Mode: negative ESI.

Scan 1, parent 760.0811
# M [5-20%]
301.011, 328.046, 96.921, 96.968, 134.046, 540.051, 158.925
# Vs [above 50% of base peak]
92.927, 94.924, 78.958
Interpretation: Best ion formula, uncertain: C26H29N5O16P3-. Much of the strong signal is not assigned to this ion.

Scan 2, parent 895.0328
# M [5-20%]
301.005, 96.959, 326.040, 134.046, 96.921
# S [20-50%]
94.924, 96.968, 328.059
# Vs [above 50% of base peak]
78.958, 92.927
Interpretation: No confident formula. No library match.

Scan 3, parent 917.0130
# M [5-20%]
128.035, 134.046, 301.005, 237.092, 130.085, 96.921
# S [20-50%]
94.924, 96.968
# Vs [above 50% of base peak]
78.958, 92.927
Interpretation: No confident formula. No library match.

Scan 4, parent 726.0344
# M [5-20%]
198.916, 240.928 [C4HO10S-], 401.993, 128.035 [C5H6NO3-], 134.046, 96.959 [HO4S-]
# S [20-50%]
96.968 [H2O4P-], 92.927, 94.924
# Vs [above 50% of base peak]
78.958 [O3P-]
Interpretation: Best ion formula, uncertain: C18H26N5O20P2S-.

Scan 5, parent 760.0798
# M [5-20%]
272.958, 540.049, 346.054
# S [20-50%]
328.046, 134.046, 92.927, 96.968 [H2O4P-], 94.924, 158.925
# Vs [above 50% of base peak]
78.958 [O3P-]
Interpretation: Best ion formula, uncertain: C26H29N5O16P3-.

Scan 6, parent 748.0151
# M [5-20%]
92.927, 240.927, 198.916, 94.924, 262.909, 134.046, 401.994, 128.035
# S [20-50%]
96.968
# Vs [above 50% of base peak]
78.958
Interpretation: No confident formula. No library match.

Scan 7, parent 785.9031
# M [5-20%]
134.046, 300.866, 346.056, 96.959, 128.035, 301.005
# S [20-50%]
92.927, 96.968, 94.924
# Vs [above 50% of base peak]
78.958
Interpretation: No confident formula. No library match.

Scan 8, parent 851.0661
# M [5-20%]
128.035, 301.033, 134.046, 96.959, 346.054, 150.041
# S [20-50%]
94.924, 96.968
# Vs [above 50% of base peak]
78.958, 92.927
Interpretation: No confident formula. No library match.

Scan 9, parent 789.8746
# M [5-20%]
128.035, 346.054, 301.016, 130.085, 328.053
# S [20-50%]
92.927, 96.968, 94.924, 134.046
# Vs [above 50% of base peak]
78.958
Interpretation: No confident formula. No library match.

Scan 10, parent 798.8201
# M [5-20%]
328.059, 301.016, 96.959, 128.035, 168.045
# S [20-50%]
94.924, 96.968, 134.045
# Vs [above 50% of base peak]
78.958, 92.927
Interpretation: No confident formula. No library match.

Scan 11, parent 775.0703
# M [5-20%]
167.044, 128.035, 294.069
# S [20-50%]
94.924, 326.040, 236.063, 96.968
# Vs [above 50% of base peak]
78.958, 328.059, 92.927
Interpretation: No confident formula. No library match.

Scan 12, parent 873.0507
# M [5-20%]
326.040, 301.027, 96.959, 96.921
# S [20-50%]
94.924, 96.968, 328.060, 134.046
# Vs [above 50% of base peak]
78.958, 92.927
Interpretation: No confident formula. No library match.

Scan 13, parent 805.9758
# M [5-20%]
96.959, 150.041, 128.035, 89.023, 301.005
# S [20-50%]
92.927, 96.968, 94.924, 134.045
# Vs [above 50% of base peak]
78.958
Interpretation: No confident formula. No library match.

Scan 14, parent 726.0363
# M [5-20%]
198.916, 240.927, 401.994, 282.038, 158.925, 134.046
# S [20-50%]
92.927, 96.968 [H2O4P-], 94.924
# Vs [above 50% of base peak]
78.958 [O3P-]
Interpretation: Best ion formula, uncertain: C18H26N5O20P2S-.

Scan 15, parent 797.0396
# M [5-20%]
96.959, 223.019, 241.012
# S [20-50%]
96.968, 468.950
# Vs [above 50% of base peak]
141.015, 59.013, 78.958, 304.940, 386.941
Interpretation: Reads as salt cluster ion (C20H30O20Na9-). A better scan would help confirm this.

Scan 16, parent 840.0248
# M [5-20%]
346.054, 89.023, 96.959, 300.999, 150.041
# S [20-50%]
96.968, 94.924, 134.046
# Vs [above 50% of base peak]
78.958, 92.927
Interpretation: No confident formula. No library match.

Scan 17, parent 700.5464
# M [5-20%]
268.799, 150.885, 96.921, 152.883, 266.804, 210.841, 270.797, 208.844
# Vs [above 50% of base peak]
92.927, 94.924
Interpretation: Best ion formula, uncertain: C50H70NO-. Much of the strong signal is not assigned to this ion.

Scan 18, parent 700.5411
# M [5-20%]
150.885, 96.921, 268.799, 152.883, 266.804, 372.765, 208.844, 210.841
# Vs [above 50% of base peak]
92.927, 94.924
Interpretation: Best ion formula, uncertain: C50H70NO-. Much of the strong signal is not assigned to this ion.

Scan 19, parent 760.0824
# M [5-20%]
272.958, 540.053, 346.052
# S [20-50%]
92.927, 134.046, 328.045, 96.968 [H2O4P-], 158.925, 94.924
# Vs [above 50% of base peak]
78.958 [O3P-]
Interpretation: Best ion formula, uncertain: C26H29N5O16P3-.

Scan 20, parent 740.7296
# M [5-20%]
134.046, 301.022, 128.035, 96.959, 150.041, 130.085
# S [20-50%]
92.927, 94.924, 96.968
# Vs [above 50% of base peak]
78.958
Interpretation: No confident formula. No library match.

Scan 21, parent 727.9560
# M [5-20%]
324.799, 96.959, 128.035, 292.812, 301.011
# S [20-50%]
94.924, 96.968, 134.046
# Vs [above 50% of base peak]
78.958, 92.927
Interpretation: No confident formula. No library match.

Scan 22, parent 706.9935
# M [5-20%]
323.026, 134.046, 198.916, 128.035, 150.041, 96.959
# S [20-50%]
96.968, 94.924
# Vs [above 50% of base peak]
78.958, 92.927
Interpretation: No confident formula. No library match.

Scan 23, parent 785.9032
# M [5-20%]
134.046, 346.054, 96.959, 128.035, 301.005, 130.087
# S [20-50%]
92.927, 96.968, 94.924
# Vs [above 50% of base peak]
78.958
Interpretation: No confident formula. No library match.

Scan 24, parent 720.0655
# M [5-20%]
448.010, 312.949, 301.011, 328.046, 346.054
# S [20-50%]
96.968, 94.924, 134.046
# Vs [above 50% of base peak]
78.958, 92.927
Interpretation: No confident formula. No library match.

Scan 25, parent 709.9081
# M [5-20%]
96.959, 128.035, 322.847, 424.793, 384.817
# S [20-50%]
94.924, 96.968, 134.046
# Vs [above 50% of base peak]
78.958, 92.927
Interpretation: No confident formula. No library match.

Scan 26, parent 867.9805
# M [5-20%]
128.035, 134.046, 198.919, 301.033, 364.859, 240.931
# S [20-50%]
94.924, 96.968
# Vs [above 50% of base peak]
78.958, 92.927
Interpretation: No confident formula. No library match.

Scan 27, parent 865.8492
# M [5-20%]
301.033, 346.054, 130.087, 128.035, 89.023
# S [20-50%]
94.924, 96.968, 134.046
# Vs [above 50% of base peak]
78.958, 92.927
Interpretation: No confident formula. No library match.

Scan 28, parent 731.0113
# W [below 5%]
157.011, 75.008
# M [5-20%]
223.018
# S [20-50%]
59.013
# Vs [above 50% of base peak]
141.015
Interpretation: Reads as salt cluster ion (C18H27O18Na7K-).

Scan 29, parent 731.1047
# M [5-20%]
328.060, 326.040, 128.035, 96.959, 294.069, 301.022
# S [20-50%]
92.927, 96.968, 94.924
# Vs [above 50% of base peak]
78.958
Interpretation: No confident formula. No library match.

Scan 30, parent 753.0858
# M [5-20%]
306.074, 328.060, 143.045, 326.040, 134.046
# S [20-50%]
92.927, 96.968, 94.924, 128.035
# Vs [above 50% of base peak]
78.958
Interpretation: No confident formula. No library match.

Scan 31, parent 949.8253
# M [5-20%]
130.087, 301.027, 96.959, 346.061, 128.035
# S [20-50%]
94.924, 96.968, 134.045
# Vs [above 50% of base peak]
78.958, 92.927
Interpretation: No confident formula. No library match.

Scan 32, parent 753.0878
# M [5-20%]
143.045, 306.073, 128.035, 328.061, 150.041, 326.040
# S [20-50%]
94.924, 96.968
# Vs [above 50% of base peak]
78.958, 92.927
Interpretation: No confident formula. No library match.

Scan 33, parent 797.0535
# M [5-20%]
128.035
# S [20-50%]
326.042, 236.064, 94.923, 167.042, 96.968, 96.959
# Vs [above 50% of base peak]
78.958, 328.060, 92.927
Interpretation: No confident formula. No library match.

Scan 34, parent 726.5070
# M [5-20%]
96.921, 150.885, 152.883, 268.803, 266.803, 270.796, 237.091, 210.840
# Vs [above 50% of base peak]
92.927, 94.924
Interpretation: Best ion formula, uncertain: C40H73NO8P-. Much of the strong signal is not assigned to this ion.

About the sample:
Study organism: Rattus norvegicus
Instrument: Thermo Q Exactive HF-X Orbitrap
This injection: method: negative ion mode, reversed phase HSS T3; material: Rat H9C2 cell line; chromatography: Reversed phase; ACQUITY UPLC HSS T3 (100 x 2.1mm,1.8um)
Data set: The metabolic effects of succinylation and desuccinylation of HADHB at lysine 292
